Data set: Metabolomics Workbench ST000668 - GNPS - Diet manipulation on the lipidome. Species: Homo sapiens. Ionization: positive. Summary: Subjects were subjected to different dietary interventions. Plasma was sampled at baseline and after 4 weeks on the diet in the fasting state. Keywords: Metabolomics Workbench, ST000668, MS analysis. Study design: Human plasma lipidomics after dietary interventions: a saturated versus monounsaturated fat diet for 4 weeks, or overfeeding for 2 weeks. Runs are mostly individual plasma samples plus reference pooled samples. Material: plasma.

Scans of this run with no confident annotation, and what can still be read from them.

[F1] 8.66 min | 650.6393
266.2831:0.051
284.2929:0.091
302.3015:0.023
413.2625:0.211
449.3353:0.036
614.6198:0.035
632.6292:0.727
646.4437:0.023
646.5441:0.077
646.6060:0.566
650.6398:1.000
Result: Ion formula probably C42H84NO3+. This scan alone may not settle the call.

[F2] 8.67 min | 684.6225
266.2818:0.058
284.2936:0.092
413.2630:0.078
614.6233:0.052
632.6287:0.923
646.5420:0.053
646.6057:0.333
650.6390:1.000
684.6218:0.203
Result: Likely inorganic or metal-containing ion. Estimated probability 0.65.

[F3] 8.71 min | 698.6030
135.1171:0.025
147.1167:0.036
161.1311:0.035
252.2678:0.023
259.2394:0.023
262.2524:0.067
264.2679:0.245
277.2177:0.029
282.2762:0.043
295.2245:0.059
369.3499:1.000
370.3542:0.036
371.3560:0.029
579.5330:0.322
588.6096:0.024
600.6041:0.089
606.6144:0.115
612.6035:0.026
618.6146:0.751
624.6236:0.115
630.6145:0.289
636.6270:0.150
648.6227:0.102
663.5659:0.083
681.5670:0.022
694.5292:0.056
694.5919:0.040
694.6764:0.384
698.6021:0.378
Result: Ion formula probably C45H80NO4+. Estimated probability 0.55.
